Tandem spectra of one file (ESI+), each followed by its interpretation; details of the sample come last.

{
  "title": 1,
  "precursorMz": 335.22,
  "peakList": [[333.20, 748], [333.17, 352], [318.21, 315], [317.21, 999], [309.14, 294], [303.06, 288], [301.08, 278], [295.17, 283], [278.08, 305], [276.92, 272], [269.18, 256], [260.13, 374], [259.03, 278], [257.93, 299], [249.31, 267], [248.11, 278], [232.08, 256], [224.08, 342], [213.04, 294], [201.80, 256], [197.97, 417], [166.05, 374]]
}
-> Best ion formula, uncertain: C20H31O4+. This scan alone may not settle the call. Retention 3.8 min.

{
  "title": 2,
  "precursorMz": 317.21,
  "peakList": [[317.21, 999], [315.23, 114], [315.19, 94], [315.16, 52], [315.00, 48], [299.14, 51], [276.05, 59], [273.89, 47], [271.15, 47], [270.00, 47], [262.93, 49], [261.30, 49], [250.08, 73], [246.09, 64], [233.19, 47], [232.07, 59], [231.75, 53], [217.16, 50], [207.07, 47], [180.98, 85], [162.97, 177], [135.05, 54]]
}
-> Best ion formula, uncertain: C20H29O3+. This scan alone may not settle the call. Retention 4.4 min.

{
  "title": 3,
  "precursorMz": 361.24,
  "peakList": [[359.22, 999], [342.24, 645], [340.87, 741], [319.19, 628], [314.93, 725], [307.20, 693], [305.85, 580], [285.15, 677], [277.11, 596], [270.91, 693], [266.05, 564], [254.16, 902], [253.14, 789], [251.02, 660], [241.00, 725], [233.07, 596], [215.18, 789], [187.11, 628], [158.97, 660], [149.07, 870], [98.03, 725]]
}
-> Best ion formula, uncertain: C22H33O4+. This scan alone may not settle the call. Retention 5.4 min.

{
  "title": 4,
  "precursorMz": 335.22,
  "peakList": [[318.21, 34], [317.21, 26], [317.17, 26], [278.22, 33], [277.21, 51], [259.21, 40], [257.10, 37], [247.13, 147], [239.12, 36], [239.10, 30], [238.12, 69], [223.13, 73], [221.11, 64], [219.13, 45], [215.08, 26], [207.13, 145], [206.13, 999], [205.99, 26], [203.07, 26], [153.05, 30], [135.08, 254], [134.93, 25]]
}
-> Ion C18H32NaO4+, likely [M+Na]+ of C18H32O4; structure open. Retention 5.5 min.

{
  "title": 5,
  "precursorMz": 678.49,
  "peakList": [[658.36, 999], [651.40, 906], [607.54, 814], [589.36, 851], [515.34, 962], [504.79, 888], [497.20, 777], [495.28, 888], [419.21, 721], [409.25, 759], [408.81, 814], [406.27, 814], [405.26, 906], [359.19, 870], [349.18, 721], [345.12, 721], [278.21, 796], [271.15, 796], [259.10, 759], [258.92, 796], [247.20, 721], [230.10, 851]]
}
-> Best ion formula, uncertain: C35H68NO11+. This scan alone may not settle the call. Retention 6.1 min.

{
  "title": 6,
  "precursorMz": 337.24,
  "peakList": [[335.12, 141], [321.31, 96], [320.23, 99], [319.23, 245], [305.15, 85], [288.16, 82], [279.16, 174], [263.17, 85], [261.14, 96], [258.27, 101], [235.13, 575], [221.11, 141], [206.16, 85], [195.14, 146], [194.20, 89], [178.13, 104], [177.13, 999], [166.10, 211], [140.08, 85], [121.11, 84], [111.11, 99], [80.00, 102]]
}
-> Best ion formula, uncertain: C20H33O4+. This scan alone may not settle the call. Retention 6.2 min.

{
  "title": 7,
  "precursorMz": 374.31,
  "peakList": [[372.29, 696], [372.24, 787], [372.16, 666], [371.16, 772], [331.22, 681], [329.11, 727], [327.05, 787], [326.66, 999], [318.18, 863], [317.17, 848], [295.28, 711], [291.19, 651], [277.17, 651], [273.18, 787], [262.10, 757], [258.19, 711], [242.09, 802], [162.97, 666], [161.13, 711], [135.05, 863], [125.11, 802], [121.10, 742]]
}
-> Best ion formula, uncertain: C24H40NO2+. This scan alone may not settle the call. Retention 7.5 min.

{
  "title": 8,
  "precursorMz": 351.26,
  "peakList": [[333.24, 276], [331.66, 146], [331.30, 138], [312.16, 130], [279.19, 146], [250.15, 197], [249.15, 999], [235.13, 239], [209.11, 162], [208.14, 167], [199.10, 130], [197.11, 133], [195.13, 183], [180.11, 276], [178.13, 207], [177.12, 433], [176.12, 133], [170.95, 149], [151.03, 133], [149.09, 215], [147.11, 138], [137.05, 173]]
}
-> Best ion formula, uncertain: C21H35O4+. This scan alone may not settle the call. Retention 7.9 min.

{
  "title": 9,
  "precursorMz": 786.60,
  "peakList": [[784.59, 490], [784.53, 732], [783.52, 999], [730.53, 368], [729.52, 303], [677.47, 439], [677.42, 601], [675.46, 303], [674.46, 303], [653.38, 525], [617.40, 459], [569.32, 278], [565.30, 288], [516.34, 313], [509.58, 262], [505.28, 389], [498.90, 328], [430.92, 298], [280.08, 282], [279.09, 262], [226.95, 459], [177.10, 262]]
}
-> Best ion formula, uncertain: C44H85NO8P+. This scan alone may not settle the call. Retention 10.3 min.

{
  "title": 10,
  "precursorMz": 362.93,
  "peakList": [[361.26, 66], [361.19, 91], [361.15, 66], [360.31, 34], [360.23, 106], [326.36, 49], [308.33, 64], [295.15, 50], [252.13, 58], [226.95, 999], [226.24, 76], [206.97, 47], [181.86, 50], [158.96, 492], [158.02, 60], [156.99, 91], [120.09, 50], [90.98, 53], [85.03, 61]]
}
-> Likely inorganic or metal-containing ion. Retention 11.2 min.

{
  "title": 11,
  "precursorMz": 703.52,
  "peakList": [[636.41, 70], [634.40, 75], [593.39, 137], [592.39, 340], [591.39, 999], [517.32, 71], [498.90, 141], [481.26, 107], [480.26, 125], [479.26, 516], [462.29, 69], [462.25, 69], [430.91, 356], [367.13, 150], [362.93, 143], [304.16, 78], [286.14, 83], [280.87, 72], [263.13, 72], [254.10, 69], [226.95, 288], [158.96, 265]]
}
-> Best ion formula, uncertain: C39H76O8P+. This scan alone may not settle the call. Retention 11.2 min.

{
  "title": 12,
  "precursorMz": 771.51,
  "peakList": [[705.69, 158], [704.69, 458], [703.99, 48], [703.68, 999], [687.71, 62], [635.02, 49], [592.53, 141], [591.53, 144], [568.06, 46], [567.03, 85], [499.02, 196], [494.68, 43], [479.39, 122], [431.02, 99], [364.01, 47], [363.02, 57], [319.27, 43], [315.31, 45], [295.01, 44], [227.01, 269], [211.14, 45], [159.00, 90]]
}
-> Best ion formula, uncertain: C40H77NaO10P+. Another ion of the same compound would help confirm this. Retention 11.3 min.

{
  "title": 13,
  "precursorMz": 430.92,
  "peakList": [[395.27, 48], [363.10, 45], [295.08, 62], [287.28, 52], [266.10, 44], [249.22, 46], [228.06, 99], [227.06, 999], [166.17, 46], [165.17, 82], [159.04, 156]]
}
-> Likely inorganic or metal-containing ion. This scan alone may not settle the call. Retention 11.5 min.

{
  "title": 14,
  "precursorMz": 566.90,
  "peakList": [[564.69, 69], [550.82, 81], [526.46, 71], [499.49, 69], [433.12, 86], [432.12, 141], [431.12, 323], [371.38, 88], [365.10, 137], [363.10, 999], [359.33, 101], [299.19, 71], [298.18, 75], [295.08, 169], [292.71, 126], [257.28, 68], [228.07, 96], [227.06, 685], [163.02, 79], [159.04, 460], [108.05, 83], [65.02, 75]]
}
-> Likely inorganic or metal-containing ion. This scan alone may not settle the call. Retention 11.8 min.

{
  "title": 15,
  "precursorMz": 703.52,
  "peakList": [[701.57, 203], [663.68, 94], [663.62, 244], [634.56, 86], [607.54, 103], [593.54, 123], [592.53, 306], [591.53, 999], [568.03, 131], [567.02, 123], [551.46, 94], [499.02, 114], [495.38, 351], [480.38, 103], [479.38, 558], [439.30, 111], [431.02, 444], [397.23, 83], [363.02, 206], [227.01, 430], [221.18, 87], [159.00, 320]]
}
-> Best ion formula, uncertain: C39H76O8P+. Retention 11.9 min.

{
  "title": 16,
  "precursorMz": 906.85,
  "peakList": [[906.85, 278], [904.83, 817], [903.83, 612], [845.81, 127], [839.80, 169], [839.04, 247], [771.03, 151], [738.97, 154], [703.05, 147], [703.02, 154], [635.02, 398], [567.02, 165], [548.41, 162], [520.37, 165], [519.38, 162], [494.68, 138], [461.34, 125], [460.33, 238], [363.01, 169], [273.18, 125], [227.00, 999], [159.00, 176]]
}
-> Best ion formula, uncertain: C57H112NO6+. This scan alone may not settle the call. Retention 11.9 min.

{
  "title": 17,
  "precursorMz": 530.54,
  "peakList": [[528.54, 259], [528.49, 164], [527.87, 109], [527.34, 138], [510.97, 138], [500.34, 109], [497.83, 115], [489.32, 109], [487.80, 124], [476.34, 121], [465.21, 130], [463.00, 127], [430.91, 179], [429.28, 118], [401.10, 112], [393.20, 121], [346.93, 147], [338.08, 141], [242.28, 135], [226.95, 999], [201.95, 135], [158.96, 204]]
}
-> Likely inorganic or metal-containing ion. This scan alone may not settle the call. Retention 12.4 min.

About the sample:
Organism: Cyanobacteria
Acquired on: maXis
Preparation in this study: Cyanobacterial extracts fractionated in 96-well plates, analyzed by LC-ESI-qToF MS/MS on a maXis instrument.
Run details: method: LC-ESI-qToF MS/MS, maXis
Study: Cyanobacteria
